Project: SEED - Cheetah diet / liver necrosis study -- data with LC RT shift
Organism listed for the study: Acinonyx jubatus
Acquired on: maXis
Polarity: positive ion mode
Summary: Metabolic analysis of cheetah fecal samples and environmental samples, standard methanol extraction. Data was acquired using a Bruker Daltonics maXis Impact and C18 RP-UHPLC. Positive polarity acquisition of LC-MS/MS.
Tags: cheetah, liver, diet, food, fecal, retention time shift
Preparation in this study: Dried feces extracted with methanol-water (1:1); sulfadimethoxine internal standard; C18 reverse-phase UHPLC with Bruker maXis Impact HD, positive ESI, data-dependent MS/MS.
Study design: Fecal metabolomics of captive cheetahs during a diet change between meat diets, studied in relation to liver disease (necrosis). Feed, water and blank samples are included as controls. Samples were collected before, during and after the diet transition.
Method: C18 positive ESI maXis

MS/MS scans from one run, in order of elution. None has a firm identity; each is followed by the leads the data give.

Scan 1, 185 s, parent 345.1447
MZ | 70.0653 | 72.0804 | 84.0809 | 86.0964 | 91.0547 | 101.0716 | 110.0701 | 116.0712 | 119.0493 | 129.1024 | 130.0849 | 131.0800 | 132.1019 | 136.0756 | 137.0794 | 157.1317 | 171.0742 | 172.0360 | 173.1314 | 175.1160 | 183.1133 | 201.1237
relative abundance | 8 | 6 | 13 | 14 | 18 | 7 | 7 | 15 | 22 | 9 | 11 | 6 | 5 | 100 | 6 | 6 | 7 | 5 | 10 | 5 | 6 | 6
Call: Likely Tyr-Tyr, NC(Cc1ccc(O)cc1)C(=O)NC(Cc1ccc(O)cc1)C(=O)O or a close isomer (C18H20N2O5, [M+H]+). Class: Carboxylic acids and derivatives.
Peaks:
- 70.0653 C4H8N+
- 72.0804 C4H10N+
- 84.0809 C5H10N+
- 86.0964 C5H12N+
- 91.0547 C7H7+
- 101.0716 C4H9N2O+
- 116.0712 C5H10NO2+
- 119.0493 C8H7O+
- 129.1024 C6H13N2O+
- 132.1019 C6H14NO2+
- 136.0756 C8H10NO+
- 183.1133 C9H15N2O2+ loss of C9H6O3
Possible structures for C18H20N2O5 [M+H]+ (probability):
- 40% Tyr-Tyr, NC(Cc1ccc(O)cc1)C(=O)NC(Cc1ccc(O)cc1)C(=O)O
- 12% NC(Cc1ccc(O)cc1)C(=O)OC(=O)C(N)Cc1ccc(O)cc1
- 4% NC(Cc1ccc(OC(=O)C(N)Cc2ccc(O)cc2)cc1)C(=O)O
- 44% something else

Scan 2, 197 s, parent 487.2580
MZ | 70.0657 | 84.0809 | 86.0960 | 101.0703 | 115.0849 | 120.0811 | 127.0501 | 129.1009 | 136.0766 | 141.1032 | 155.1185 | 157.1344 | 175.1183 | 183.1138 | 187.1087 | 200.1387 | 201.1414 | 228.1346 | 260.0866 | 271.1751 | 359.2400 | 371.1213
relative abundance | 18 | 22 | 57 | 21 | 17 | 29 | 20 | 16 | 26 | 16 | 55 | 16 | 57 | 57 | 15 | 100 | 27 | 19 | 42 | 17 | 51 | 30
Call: Small ions: 127.0501 C5H7N2O2+, 120.0811 C8H10N+, 86.0960 C5H12N+, 84.0809 C5H10N+, 70.0657 C4H8N+. Commonly read as 120.0811 (phenylalanine immonium), 86.0960 (leucine or isoleucine immonium), 84.0809 (lysine or pipecolate immonium), though other structures fit. No confident formula. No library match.

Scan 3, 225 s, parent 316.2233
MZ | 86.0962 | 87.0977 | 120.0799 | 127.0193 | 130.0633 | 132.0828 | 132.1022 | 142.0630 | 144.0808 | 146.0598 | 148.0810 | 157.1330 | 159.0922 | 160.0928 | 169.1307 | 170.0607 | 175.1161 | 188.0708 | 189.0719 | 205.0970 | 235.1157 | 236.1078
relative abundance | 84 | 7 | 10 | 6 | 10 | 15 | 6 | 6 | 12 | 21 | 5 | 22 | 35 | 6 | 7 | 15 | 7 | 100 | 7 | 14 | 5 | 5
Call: Ion formula probably C15H30N3O4+. A better scan would help confirm this.
Peaks:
- 86.0962 C5H12N+
- 120.0799 C8H10N+ loss of C7H20N2O4
- 132.1022 C6H14NO2+ loss of C9H16N2O2
- 144.0808 C10H10N+ loss of C5H20N2O4
- 146.0598 C9H8NO+ loss of C6H22N2O3
- 157.1330 C8H17N2O+ loss of C7H13NO3
- 159.0922 C10H11N2+ loss of C5H19NO4
- 170.0607 C11H8NO+ loss of C4H22N2O3

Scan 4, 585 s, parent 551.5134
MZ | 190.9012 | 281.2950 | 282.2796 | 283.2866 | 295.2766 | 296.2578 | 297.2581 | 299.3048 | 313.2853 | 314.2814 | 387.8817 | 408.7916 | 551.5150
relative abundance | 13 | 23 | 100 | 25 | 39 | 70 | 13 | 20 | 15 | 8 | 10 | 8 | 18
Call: Ion formula probably C34H67N2O3+.
Peaks:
- 281.2950 C18H37N2+
- 282.2796 C18H36NO+
- 296.2578 C18H34NO2+
- 299.3048 C18H39N2O+
- 313.2853 C18H37N2O2+
- 551.5150 C34H67N2O3+ precursor
